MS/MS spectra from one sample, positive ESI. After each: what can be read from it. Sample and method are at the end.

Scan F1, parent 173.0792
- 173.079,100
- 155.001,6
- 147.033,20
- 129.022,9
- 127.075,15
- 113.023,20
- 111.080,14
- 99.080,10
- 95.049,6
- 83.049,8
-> Ion formula probably C6H14NaO4+. Another ion of the same compound would help confirm this. RT 0.5 min.

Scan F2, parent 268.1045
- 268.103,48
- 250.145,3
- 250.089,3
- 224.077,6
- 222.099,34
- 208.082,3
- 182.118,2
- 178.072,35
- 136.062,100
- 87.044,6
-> Tentatively Adenosine, Nc1ncnc2c1ncn2C1OC(CO)C(O)C1O (C10H13N5O4, [M+H]+). RT 0.5 min.
Annotated peaks: 268.103: precursor; 224.077: C8H10N5O3+; 222.099: C9H12N5O2+; 178.072: C7H8N5O+; 136.062: C5H6N5+; 87.044: C4H7O2+
Chance of each structure for C10H13N5O4 [M+H]+: 68% Adenosine, Nc1ncnc2c1ncn2C1OC(CO)C(O)C1O; 32% something else

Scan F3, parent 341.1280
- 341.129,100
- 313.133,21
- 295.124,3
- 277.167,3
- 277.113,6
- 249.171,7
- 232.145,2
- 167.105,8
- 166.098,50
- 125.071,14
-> Losses from the precursor: CO to 313.133, CH2O2 + H2O to 277.113. Formula candidates: C14H21N4O4S+ (score 0.59, explains 90%). If right, neutral C14H20N4O4S, [M+H]+. Assuming C14H21N4O4S+: peaks explained: 313.133 C13H21N4O3S+, 277.167 C14H21N4O2+, 277.113 C13H17N4OS+, 249.171 C13H21N4O+, 232.145 C13H18N3O+, 166.098 C8H12N3O+, 125.071 C6H9N2O+. RT 0.5 min.

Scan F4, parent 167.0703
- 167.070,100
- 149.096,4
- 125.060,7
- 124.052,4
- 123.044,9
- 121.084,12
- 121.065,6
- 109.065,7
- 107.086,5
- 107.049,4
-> Losses from the precursor: C2H2O to 125.060, CH2O2 to 121.065, C2H4O2 to 107.049. Fragments with one fitting formula: 125.060 C7H9O2+, 123.044 C7H7O2+, 121.065 C8H9O+, 109.065 C7H9O+, 107.086 C8H11+, 107.049 C7H7O+. RT 0.5 min.

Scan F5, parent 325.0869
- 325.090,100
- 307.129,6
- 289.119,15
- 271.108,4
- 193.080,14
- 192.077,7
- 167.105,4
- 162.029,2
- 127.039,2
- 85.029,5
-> Fragments with one fitting formula: 127.039 C6H7O3+, 85.029 C4H5O2+. RT 0.5 min.

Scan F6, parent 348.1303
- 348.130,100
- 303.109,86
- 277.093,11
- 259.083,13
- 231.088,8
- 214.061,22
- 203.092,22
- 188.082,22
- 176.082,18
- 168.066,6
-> Ion formula probably C15H18N5O5+. RT 0.5 min.
Annotated peaks: 348.130: precursor; 303.109: C14H15N4O4+; 277.093: C12H13N4O4+; 259.083: C12H11N4O3+; 231.088: C11H11N4O2+; 214.061: C11H8N3O2+; 203.092: C10H11N4O+; 188.082: C10H10N3O+; 176.082: C9H10N3O+; 168.066: C8H10NO3+

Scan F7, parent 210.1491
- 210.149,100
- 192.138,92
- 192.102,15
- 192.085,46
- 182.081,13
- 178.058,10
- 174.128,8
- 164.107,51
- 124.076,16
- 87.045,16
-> Ion C12H20NO2+, likely [M+H]+ of C12H19NO2; structure open. RT 0.5 min.
Annotated peaks: 210.149: precursor; 192.138: C12H18NO+; 174.128: C12H16N+; 164.107: C10H14NO+; 124.076: C7H10NO+

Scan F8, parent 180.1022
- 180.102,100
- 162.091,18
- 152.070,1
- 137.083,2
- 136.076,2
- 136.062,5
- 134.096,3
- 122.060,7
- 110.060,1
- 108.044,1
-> Ion C10H14NO2+, likely [M+H]+ of C10H13NO2; structure open. RT 0.5 min.
Annotated peaks: 180.102: precursor; 162.091: C10H12NO+; 152.070: C8H10NO2+; 137.083: C8H11NO+•; 136.076: C8H10NO+; 134.096: C9H12N+; 122.060: C7H8NO+; 110.060: C6H8NO+; 108.044: C6H6NO+
Chance of each structure for C10H13NO2 [M+H]+: 6% Maltoxazine, O=C1CCC2=C1N1CCCC1OC2; 4% CC(O)=C1CC(=O)C2=C1CCCN2; 90% something else

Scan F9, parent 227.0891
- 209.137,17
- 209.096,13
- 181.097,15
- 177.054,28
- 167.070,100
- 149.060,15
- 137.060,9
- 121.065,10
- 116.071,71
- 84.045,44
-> Ion formula probably C9H16NaO5+. A better scan would help confirm this. Much of the strong signal is not assigned to this ion. RT 0.5 min.

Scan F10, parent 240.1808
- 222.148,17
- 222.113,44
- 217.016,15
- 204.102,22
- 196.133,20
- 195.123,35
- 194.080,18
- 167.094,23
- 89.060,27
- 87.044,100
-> Ion formula C10H26NO5+; adduct and structure open. A better scan would help confirm this. RT 0.6 min.

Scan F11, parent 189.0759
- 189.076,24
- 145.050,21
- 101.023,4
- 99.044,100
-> Ion formula probably C8H13O5+. RT 0.6 min.
Annotated peaks: 189.076: precursor; 145.050: C6H9O4+; 101.023: C4H5O3+; 99.044: C5H7O2+
Chance of each structure: 30% 1,4,7-trioxacycloundecane-8,11-dione, O=C1CCC(=O)OCCOCCO1 as [M+H]+; 9% bis(2-hydroxyethyl) butanedioate, O=C(CCC(=O)OCCO)OCCO as [M+H-H2O]+; 61% something else

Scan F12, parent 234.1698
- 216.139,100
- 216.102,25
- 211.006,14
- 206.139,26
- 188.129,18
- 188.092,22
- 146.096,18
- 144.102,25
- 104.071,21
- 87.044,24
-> Ion formula C11H24NO4+; adduct and structure open. A better scan would help confirm this. RT 0.6 min.

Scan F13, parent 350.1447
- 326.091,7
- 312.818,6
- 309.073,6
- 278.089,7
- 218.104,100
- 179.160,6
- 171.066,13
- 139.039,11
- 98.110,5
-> Ion formula C14H24NO9+; adduct and structure open. Another ion of the same compound would help confirm this. RT 0.6 min.

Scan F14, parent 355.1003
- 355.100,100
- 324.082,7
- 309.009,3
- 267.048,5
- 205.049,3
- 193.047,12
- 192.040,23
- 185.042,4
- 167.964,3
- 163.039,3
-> [M+Na]+ of C14H20O9; a weak lead is Leonuriside A, COc1cc(O)cc(OC)c1OC1OC(CO)C(O)C(O)C1O or something close to it. Class: Organooxygen compounds. RT 0.6 min.
Annotated peaks: 355.100: precursor; 324.082: C13H17NaO8+•; 267.048: C10H12NaO7+; 205.049: C11H9O4+; 193.047: C8H10NaO4+; 192.040: C8H9NaO4+•; 185.042: C6H10NaO5+; 163.039: C9H7O3+
Chance of each structure for C14H20O9 [M+Na]+: 32% Leonuriside A, COc1cc(O)cc(OC)c1OC1OC(CO)C(O)C(O)C1O; 16% Koaburaside, COc1cc(OC2OC(CO)C(O)C(O)C2O)cc(OC)c1O; 52% something else

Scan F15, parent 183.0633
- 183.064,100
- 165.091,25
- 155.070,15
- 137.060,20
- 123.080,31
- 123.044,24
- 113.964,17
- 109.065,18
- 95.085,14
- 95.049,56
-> Fragments with one fitting formula: 155.070 C8H11O3+, 123.080 C8H11O+, 123.044 C7H7O2+, 109.065 C7H9O+, 95.085 C7H11+, 95.049 C6H7O+. RT 0.6 min.

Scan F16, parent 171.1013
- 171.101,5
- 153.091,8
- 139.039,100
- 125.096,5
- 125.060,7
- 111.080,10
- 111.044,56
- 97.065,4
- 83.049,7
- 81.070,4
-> Ion C9H15O3+, likely [M+H]+ of C9H14O3; structure open. Much of the strong signal is not assigned to this ion. RT 0.6 min.

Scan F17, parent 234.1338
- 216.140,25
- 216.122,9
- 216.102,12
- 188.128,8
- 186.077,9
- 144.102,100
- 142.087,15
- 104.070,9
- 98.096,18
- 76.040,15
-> Ion C10H20NO5+, likely [M+H]+ of C10H19NO5; structure open. A better scan would help confirm this. RT 0.6 min.
Annotated peaks: 216.122: C10H18NO4+; 188.128: C9H18NO3+; 186.077: C8H12NO4+; 144.102: C7H14NO2+; 142.087: C7H12NO2+; 104.070: C4H10NO2+; 98.096: C6H12N+; 76.040: C2H6NO2+
Chance of each structure for C10H19NO5 [M+H]+: 19% CC(C)CC(NC(C(=O)O)C(C)O)C(=O)O; 81% something else

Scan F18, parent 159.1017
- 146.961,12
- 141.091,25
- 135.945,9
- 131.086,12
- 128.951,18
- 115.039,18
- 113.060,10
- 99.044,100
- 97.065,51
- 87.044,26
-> Ion C8H15O3+, likely [M+H]+ of C8H14O3; structure open. RT 0.6 min.
Annotated peaks: 141.091: C8H13O2+; 115.039: C5H7O3+; 113.060: C6H9O2+; 99.044: C5H7O2+; 97.065: C6H9O+; 87.044: C4H7O2+

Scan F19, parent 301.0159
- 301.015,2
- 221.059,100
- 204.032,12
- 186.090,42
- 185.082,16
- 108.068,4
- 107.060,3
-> Losses from the precursor: SO3 to 221.059. Formula candidates: C10H10ClN4O3S+ (score 0.29, explains 96%). RT 0.7 min.

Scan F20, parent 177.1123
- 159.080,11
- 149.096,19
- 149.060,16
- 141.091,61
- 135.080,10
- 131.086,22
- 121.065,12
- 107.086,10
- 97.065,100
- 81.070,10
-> Ion C8H17O4+, likely [M+H]+ of C8H16O4; structure open. RT 0.7 min.
Annotated peaks: 141.091: C8H13O2+; 97.065: C6H9O+; 81.070: C6H9+

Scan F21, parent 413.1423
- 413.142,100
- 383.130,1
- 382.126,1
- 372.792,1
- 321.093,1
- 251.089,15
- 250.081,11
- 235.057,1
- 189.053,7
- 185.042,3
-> [M+Na]+ of C17H26O10; a weak lead is COc1cc(CC(O)CO)cc(OC)c1OC1OC(CO)C(O)C(O)C1O or something close to it. RT 0.7 min.
Annotated peaks: 413.142: precursor; 383.130: C16H24NaO9+; 251.089: C11H16NaO5+; 250.081: C11H15NaO5+•; 189.053: C9H10NaO3+; 185.042: C6H10NaO5+
Chance of each structure for C17H26O10 [M+Na]+: 62% COc1cc(CC(O)CO)cc(OC)c1OC1OC(CO)C(O)C(O)C1O; 38% something else

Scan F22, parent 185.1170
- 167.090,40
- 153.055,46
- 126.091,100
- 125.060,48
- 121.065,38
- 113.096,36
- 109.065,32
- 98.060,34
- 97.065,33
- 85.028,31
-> Ion C10H17O3+, likely [M+H]+ of C10H16O3; structure open. A better scan would help confirm this. RT 0.7 min.
Annotated peaks: 125.060: C7H9O2+; 121.065: C8H9O+; 113.096: C7H13O+; 109.065: C7H9O+; 97.065: C6H9O+; 85.028: C4H5O2+

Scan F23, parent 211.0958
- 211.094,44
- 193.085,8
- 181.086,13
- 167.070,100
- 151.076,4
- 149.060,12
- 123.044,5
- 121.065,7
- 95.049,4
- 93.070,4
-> Ion formula probably C11H15O4+. A better scan would help confirm this. RT 0.7 min.
Annotated peaks: 193.085: C11H13O3+; 181.086: C10H13O3+; 167.070: C9H11O3+; 151.076: C9H11O2+; 149.060: C9H9O2+; 123.044: C7H7O2+; 121.065: C8H9O+

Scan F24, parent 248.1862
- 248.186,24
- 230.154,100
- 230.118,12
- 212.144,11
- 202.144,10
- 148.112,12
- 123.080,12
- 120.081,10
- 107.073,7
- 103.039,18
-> Ion formula probably C12H26NO4+. A better scan would help confirm this. RT 0.7 min.

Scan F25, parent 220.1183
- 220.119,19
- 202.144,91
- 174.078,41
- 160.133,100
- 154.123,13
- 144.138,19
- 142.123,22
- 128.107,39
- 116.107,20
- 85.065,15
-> Ion C9H18NO5+, likely [M+H]+ of C9H17NO5; structure open. A better scan would help confirm this. RT 0.7 min.
Annotated peaks: 220.119: precursor; 142.123: C8H16NO+; 128.107: C7H14NO+; 116.107: C6H14NO+; 85.065: C5H9O+
Chance of each structure for C9H17NO5 [M+H]+: 12% 4-amino-2-hydroxy-2-(2-methylpropyl)pentanedioic acid, CC(C)CC(O)(CC(N)C(=O)O)C(=O)O; 88% something else

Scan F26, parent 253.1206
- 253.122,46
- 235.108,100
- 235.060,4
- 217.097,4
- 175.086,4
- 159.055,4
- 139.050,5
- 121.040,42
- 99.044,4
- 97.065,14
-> Fragments with one fitting formula: 97.065 C6H9O+. RT 0.7 min.

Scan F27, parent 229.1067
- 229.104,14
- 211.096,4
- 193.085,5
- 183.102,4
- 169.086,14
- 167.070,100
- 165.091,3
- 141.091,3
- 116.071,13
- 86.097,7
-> Ion C11H17O5+, likely [M+H]+ of C11H16O5; structure open. A better scan would help confirm this. RT 0.7 min.
Annotated peaks: 229.104: precursor; 193.085: C11H13O3+; 183.102: C10H15O3+; 169.086: C9H13O3+; 167.070: C9H11O3+
Chance of each structure for C11H16O5 [M+H]+: 36% 3-(4-hydroxy-3,5-dimethoxyphenyl)propane-1,2-diol, COc1cc(CC(O)CO)cc(OC)c1O; 3% chlamydospordiol, COc1cc(=O)oc(C(C)C(C)O)c1CO; 61% something else

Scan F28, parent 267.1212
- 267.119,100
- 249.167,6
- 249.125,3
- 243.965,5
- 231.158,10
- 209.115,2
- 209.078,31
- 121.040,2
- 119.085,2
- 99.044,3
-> Ion formula probably C12H20NaO5+. A better scan would help confirm this. RT 0.8 min.
Annotated peaks: 267.119: precursor; 209.115: C10H18NaO3+; 209.078: C9H14NaO4+; 119.085: C9H11+; 99.044: C5H7O2+

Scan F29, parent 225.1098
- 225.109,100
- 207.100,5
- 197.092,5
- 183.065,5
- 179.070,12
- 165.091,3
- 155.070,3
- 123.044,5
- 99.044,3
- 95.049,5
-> Ion formula probably C10H18NaO4+. A better scan would help confirm this. RT 0.8 min.
Annotated peaks: 225.109: precursor; 165.091: C10H13O2+; 155.070: C8H11O3+; 123.044: C7H7O2+; 99.044: C5H7O2+; 95.049: C6H7O+

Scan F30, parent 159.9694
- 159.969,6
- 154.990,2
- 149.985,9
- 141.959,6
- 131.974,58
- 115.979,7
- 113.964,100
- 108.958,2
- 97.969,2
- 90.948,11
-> Reads as inorganic or metal-containing ion. RT 0.8 min.

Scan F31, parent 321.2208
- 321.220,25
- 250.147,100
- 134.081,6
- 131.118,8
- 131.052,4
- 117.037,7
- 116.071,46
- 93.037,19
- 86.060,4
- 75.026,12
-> Fragments with one fitting formula: 134.081 C5H12NO3+, 131.118 C6H15N2O+, 116.071 C5H10NO2+. Formula candidates: C15H33N2O3S+ (score 0.11, explains 100%). RT 0.8 min.

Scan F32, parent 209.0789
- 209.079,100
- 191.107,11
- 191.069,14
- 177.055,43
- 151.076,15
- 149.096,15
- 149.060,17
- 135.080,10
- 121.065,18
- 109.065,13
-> Ion C9H14NaO4+, likely [M+Na]+ of C9H14O4; structure open. Another ion of the same compound would help confirm this. RT 0.8 min.
Annotated peaks: 209.079: precursor; 191.069: C9H12NaO3+; 151.076: C9H11O2+; 149.060: C9H9O2+; 135.080: C9H11O+; 121.065: C8H9O+; 109.065: C7H9O+

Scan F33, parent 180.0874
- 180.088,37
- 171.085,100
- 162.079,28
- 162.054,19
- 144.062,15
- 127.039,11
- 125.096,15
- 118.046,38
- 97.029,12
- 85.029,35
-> Ion formula probably C7H10N5O+. A better scan would help confirm this. RT 0.9 min.

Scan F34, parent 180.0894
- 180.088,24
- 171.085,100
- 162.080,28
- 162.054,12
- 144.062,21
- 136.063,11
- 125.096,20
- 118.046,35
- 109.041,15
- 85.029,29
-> Unassigned. RT 0.9 min.

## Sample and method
Species named by the depositors: Homo sapiens
Instrument: Q Exactive
Study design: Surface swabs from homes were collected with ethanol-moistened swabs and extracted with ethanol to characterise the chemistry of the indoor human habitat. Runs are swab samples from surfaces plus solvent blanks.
Setting: house
Extract: ethanol
Material: surface swab
Title: Homechem LCMS data
